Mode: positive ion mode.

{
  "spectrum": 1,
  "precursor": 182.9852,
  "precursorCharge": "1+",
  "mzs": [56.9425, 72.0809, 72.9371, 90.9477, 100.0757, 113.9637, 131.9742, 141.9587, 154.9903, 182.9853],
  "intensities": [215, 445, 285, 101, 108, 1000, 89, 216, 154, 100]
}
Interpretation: Probably not a sample metabolite as such: iron adduct ion, FeC5H7N2O2+. (p = 0.89). It comes off at 217 s.

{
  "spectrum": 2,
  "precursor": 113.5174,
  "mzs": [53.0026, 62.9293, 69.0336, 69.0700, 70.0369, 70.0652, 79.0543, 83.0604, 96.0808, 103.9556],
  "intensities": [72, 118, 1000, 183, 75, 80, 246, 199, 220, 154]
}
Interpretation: Unassigned. It comes off at 219 s.

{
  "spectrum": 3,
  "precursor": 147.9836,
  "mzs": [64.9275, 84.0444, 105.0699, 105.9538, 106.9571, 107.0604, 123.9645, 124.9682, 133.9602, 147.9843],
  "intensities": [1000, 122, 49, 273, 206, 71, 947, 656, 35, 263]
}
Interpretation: Likely inorganic or metal-containing ion. (p = 0.80). It comes off at 220 s.

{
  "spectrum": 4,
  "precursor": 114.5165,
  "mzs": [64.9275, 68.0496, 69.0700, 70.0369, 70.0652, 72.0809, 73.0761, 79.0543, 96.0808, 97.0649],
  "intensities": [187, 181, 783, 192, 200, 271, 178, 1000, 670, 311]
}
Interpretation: Unassigned. It comes off at 221 s.

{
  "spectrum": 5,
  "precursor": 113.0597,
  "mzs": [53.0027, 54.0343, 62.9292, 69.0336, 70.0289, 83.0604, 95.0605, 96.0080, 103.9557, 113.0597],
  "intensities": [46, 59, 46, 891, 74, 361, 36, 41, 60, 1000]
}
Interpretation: Composition C6H9O2+; not identified further. This scan alone may not settle the call. (p = 0.97). It comes off at 225 s.
Ranked candidates for C6H10O3 [M+H-H2O]+: (Hydroxyethyl)methacrylate, C=C(C)C(=O)OCCO: 44%; none of these: 56%
Peak formulas, by exact mass: 53.0027 = C3HO+ loss of C3H8O; 69.0336 = C4H5O+ loss of C2H4O; 113.0597 = C6H9O2+ (precursor)

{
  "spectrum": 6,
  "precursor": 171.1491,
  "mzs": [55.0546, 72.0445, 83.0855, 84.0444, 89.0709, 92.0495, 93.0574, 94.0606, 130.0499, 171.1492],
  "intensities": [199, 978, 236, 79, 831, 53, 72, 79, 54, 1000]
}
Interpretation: C9H19N2O+; most likely C9H18N2O as [M+H]+. No structure assigned. (p = 0.88). It comes off at 225 s.
Ranked candidates for C9H18N2O [M+H]+: 3-Cyclohexyl-1,1-dimethylurea, CN(C)C(=O)NC1CCCCC1: 27%; none of these: 73%
Peak formulas, by exact mass: 55.0546 = C4H7+; 72.0445 = C3H6NO+ loss of C6H13N; 83.0855 = C6H11+ loss of C3H8N2O; 84.0444 = C4H6NO+ loss of C5H13N; 89.0709 = C3H9N2O+ loss of C6H10; 92.0495 = C6H6N+ loss of C3H13NO; 171.1492 = C9H19N2O+ (precursor)

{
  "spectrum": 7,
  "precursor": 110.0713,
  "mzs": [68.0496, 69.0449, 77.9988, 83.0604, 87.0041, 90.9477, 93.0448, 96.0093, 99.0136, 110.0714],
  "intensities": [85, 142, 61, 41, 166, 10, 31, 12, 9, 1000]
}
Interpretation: Tentative composition C5H8N3+. (p = 0.76). It comes off at 231 s.
Peak formulas, by exact mass: 68.0496 = C4H6N+ loss of CH2N2; 69.0449 = C3H5N2+ loss of C2H3N; 83.0604 = C4H7N2+ loss of HCN; 93.0448 = C5H5N2+ loss of NH3; 110.0714 = C5H8N3+ (precursor)

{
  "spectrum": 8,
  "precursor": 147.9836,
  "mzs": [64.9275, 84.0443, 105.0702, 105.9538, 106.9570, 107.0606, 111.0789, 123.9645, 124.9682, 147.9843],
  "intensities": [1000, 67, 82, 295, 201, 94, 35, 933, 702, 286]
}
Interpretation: Likely inorganic or metal-containing ion. (p = 0.80). It comes off at 231 s.

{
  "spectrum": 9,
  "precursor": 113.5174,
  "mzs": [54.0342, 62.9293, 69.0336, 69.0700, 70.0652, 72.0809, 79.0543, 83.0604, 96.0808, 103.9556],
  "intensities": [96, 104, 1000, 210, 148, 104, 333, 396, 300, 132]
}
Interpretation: No annotation. It comes off at 231 s.

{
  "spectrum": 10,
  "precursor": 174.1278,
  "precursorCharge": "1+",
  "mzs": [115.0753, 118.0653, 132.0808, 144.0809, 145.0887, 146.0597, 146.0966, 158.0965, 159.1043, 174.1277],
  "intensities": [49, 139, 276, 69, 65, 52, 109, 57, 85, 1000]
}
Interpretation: Tentatively 2,2,4-Trimethyl-1,2-dihydroquinoline, CC1=CC(C)(C)Nc2ccccc21 (C12H15N, [M+H]+). (p = 0.69). It comes off at 233 s.
Ranked candidates for C12H15N [M+H]+: 2,2,4-Trimethyl-1,2-dihydroquinoline, CC1=CC(C)(C)Nc2ccccc21: 69%; none of these: 31%
Peak formulas, by exact mass: 118.0653 = C8H8N+ loss of C4H8; 132.0808 = C9H10N+ loss of C3H6; 144.0809 = C10H10N+ loss of C2H6; 145.0887 = C10H11N+•; 146.0966 = C10H12N+ loss of C2H4; 158.0965 = C11H12N+ loss of CH4; 159.1043 = C11H13N+•; 174.1277 = C12H16N+ (precursor)

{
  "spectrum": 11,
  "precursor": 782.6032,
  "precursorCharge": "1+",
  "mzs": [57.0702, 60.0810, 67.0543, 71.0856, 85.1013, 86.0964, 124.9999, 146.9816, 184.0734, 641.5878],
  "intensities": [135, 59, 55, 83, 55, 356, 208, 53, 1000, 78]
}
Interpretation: Tentative composition C45H85NO7P+. Another ion of the same compound would help confirm this. (p = 0.58). It comes off at 233 s.
Peak formulas, by exact mass: 57.0702 = C4H9+; 60.0810 = C3H10N+; 67.0543 = C5H7+; 71.0856 = C5H11+; 85.1013 = C6H13+; 86.0964 = C5H12N+; 124.9999 = C2H6O4P+; 184.0734 = C5H15NO4P+; 641.5878 = C43H77O3+

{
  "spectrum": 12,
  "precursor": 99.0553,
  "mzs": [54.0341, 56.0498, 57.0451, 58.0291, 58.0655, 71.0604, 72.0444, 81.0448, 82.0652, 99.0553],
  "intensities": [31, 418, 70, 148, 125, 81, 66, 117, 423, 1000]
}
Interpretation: Composition C4H7N2O+; not identified further. (p = 1.00). It comes off at 234 s.
Peak formulas, by exact mass: 54.0341 = C3H4N+ loss of CH3NO; 56.0498 = C3H6N+ loss of HNCO; 57.0451 = C2H5N2+ loss of C2H2O; 58.0291 = C2H4NO+ loss of C2H3N; 71.0604 = C3H7N2+ loss of CO; 72.0444 = C3H6NO+ loss of HCN; 81.0448 = C4H5N2+ loss of H2O; 99.0553 = C4H7N2O+ (precursor)

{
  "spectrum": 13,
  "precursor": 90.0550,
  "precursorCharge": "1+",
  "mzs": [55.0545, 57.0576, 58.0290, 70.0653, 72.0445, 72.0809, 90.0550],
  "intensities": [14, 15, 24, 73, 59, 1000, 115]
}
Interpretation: Composition C3H8NO2+; not identified further. Some main peaks are unassigned, so the spectrum may be mixed. It comes off at 235 s.

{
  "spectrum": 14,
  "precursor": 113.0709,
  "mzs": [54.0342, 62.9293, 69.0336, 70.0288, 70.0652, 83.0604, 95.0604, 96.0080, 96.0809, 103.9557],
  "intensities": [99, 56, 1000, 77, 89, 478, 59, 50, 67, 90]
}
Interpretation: C5H9N2O+; most likely C5H8N2O as [M+H]+. No structure assigned. (p = 0.71). It comes off at 236 s.
Ranked candidates for C5H8N2O [M+H]+: 2H-pyrimidin-1-ylmethanol, OCN1C=CC=NC1: 12%; none of these: 88%
Peak formulas, by exact mass: 54.0342 = C3H4N+ loss of C2H5NO; 69.0336 = C4H5O+ loss of CH4N2; 70.0288 = C3H4NO+ loss of C2H5N; 70.0652 = C4H8N+ loss of HNCO; 83.0604 = C4H7N2+ loss of CH2O; 95.0604 = C5H7N2+ loss of H2O

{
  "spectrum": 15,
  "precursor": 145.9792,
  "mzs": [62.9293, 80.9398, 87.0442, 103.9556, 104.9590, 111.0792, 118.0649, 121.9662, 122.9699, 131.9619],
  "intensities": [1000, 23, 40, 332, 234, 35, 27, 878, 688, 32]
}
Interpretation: Likely inorganic or metal-containing ion. (p = 0.80). It comes off at 238 s.

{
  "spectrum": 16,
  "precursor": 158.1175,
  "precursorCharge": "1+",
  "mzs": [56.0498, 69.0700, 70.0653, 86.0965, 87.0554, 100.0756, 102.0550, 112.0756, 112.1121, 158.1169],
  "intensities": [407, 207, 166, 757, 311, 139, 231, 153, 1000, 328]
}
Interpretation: C8H16NO2+; most likely C8H15NO2 as [M+H]+. No structure assigned. Likely class: Carboxylic acids and derivatives. (p = 0.87). It comes off at 239 s.
Ranked candidates for C8H15NO2 [M+H]+: 2-(ethenylamino)-4-methylpentanoic acid, C=CNC(CC(C)C)C(=O)O: 13%; 2-methyl-4-(2-methylpropyl)-1,3-oxazolidin-5-one, CC(C)CC1NC(C)OC1=O: 4%; none of these: 83%
Peak formulas, by exact mass: 56.0498 = C3H6N+; 69.0700 = C5H9+ loss of C3H7NO2; 70.0653 = C4H8N+ loss of C4H8O2; 86.0965 = C5H12N+ loss of C3H4O2; 100.0756 = C5H10NO+ loss of C3H6O; 102.0550 = C4H8NO2+ loss of C4H8; 112.0756 = C6H10NO+ loss of C2H6O; 112.1121 = C7H14N+ loss of CH2O2; 158.1169 = C8H16NO2+ (precursor)

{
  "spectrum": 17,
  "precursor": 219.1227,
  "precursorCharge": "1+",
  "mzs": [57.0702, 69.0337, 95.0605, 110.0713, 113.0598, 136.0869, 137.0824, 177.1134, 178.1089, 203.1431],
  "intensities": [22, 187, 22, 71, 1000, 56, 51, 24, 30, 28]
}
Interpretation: C10H19O5+; most likely C10H18O5 as [M+H]+. No structure assigned. This spectrum alone may not be enough to confirm it. (p = 0.70). It comes off at 239 s.
Peak formulas, by exact mass: 69.0337 = C4H5O+; 113.0598 = C6H9O2+

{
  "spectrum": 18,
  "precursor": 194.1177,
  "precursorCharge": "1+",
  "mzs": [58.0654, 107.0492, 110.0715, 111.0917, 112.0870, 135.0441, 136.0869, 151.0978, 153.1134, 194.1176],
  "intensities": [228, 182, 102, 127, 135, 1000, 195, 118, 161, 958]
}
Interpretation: C11H16NO2+; most likely C11H15NO2 as [M+H]+. No structure assigned. (p = 0.89). It comes off at 239 s.
Peak formulas, by exact mass: 58.0654 = C3H8N+; 107.0492 = C7H7O+ loss of C4H9NO; 135.0441 = C8H7O2+ loss of C3H9N; 194.1176 = C11H16NO2+ (precursor)

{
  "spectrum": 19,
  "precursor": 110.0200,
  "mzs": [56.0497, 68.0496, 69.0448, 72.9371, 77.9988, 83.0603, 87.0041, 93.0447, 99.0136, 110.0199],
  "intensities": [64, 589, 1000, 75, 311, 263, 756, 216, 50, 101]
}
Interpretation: Unassigned. It comes off at 240 s.

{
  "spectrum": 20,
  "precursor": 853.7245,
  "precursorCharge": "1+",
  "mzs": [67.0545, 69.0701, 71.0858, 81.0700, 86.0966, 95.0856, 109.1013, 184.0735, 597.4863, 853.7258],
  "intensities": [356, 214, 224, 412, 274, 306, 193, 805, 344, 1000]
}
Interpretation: By mass alone: 109.1013 C8H13+, 95.0856 C7H11+, 86.0966 C5H12N+, 81.0700 C6H9+, 71.0858 C5H11+, 69.0701 C5H9+, 67.0545 C5H7+. It comes off at 241 s.

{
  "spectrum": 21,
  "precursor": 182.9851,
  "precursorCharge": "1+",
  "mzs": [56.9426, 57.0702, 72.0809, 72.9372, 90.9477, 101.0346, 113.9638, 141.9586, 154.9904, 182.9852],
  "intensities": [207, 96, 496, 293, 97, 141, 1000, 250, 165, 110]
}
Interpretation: Probably not a sample metabolite as such: iron adduct ion, FeC5H7N2O2+. (p = 0.89). It comes off at 242 s.

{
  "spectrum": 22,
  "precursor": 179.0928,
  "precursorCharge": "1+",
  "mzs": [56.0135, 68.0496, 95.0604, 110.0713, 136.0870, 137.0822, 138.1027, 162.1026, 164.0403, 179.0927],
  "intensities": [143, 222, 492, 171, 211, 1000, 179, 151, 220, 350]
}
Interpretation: C8H11N4O+; most likely C8H10N4O as [M+H]+. No structure assigned. (p = 0.80). It comes off at 242 s.
Peak formulas, by exact mass: 56.0135 = C2H2NO+; 68.0496 = C4H6N+; 95.0604 = C5H7N2+ loss of C3H4N2O; 110.0713 = C5H8N3+ loss of C3H3NO; 136.0870 = C7H10N3+ loss of HNCO; 137.0822 = C6H9N4+ loss of C2H2O; 179.0927 = C8H11N4O+ (precursor)

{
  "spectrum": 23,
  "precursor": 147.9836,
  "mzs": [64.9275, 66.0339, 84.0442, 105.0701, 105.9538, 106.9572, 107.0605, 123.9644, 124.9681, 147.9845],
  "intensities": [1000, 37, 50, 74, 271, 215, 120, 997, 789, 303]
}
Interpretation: Likely inorganic or metal-containing ion. (p = 0.80). It comes off at 244 s.

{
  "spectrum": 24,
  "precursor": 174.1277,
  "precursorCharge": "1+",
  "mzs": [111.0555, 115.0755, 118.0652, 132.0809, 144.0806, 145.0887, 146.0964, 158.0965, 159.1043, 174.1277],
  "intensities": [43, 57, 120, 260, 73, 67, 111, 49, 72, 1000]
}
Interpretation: [M+H]+ of C12H15N; probably 2,2,4-Trimethyl-1,2-dihydroquinoline, CC1=CC(C)(C)Nc2ccccc21 or a near isomer. Likely class: Quinolines and derivatives. (p = 0.70). It comes off at 244 s.
Ranked candidates for C12H15N [M+H]+: 2,2,4-Trimethyl-1,2-dihydroquinoline, CC1=CC(C)(C)Nc2ccccc21: 42%; none of these: 58%
Peak formulas, by exact mass: 118.0652 = C8H8N+ loss of C4H8; 132.0809 = C9H10N+ loss of C3H6; 144.0806 = C10H10N+ loss of C2H6; 145.0887 = C10H11N+•; 146.0964 = C10H12N+ loss of C2H4; 158.0965 = C11H12N+ loss of CH4; 159.1043 = C11H13N+•; 174.1277 = C12H16N+ (precursor)

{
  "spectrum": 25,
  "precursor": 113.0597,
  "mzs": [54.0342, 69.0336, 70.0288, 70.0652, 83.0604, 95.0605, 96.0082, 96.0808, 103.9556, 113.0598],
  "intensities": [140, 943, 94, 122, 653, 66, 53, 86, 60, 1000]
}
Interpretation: By mass alone: 83.0604 C4H7N2+, 70.0288 C3H4NO+, 69.0336 C4H5O+, 54.0342 C3H4N+. It comes off at 246 s.

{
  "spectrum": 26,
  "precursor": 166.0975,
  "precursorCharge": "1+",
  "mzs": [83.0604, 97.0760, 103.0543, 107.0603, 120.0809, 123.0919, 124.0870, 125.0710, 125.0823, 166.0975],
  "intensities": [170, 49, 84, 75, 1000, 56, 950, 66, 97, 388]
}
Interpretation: C8H12N3O+; most likely C8H11N3O as [M+H]+. No structure assigned. (p = 0.85). It comes off at 247 s.
Ranked candidates for C8H11N3O [M+H]+: N-(4,6-dimethylpyrimidin-2-yl)acetamide, CC(=O)Nc1nc(C)cc(C)n1: 10%; none of these: 90%
Peak formulas, by exact mass: 83.0604 = C4H7N2+ loss of C4H5NO; 97.0760 = C5H9N2+ loss of C3H3NO; 107.0603 = C6H7N2+ loss of C2H5NO; 123.0919 = C7H11N2+ loss of HNCO; 124.0870 = C6H10N3+ loss of C2H2O; 125.0710 = C6H9N2O+ loss of C2H3N; 166.0975 = C8H12N3O+ (precursor)

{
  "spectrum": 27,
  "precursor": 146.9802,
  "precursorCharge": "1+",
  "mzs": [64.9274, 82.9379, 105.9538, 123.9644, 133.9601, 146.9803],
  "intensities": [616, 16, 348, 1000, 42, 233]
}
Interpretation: Likely inorganic or metal-containing ion. (p = 0.80). It comes off at 248 s.

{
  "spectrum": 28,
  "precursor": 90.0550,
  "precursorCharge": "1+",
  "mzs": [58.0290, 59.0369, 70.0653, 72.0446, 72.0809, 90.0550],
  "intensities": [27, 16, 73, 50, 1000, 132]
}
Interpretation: Composition C3H8NO2+; not identified further. Some main peaks are unassigned, so the spectrum may be mixed. It comes off at 249 s.

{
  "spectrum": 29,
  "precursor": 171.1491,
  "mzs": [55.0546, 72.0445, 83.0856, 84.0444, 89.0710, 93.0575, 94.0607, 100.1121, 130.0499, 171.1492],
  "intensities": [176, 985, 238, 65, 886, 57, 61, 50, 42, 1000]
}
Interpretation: C9H19N2O+; most likely C9H18N2O as [M+H]+. No structure assigned. (p = 0.89). It comes off at 250 s.
Ranked candidates for C9H18N2O [M+H]+: 3-Cyclohexyl-1,1-dimethylurea, CN(C)C(=O)NC1CCCCC1: 28%; none of these: 72%
Peak formulas, by exact mass: 55.0546 = C4H7+; 72.0445 = C3H6NO+ loss of C6H13N; 83.0856 = C6H11+ loss of C3H8N2O; 84.0444 = C4H6NO+ loss of C5H13N; 89.0710 = C3H9N2O+ loss of C6H10; 100.1121 = C6H14N+ loss of C3H5NO; 171.1492 = C9H19N2O+ (precursor)

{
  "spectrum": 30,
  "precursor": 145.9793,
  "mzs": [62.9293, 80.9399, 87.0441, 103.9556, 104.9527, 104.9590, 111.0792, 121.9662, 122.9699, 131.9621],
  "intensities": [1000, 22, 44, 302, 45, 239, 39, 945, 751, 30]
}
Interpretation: Likely inorganic or metal-containing ion. (p = 0.80). It comes off at 251 s.

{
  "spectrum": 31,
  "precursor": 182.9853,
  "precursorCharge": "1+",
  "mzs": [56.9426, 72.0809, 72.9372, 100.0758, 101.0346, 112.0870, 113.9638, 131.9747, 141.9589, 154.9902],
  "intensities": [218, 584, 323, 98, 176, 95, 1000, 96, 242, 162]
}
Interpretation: Probably not a sample metabolite as such: iron adduct ion, FeC5H7N2O2+. (p = 0.89). It comes off at 253 s.

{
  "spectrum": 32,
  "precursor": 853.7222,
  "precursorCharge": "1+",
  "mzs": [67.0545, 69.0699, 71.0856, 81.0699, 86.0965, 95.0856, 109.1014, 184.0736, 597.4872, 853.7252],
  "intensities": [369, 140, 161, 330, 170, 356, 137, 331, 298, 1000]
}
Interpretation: By mass alone: 109.1014 C8H13+, 95.0856 C7H11+, 86.0965 C5H12N+, 81.0699 C6H9+, 71.0856 C5H11+, 69.0699 C5H9+, 67.0545 C5H7+. It comes off at 254 s.

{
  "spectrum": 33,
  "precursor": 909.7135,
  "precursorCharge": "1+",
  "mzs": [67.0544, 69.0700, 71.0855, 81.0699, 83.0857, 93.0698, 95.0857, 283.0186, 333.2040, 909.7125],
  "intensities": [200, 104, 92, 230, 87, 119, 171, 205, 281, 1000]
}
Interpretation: Tentative composition C55H98NaO8+. It comes off at 254 s.
Peak formulas, by exact mass: 67.0544 = C5H7+; 69.0700 = C5H9+; 71.0855 = C5H11+; 81.0699 = C6H9+; 83.0857 = C6H11+; 93.0698 = C7H9+; 95.0857 = C7H11+; 333.2040 = C18H30NaO4+; 909.7125 = C55H98NaO8+ (precursor)

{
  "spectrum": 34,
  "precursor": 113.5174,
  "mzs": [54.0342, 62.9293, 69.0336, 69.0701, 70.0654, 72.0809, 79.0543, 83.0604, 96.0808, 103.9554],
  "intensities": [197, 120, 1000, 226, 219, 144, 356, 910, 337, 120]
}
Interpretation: Unassigned. It comes off at 254 s.

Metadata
Instrument: Q Exactive
Method: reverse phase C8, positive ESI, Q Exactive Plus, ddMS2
Run type: blank
Study: Mice GIMap Large-Intestine Positive
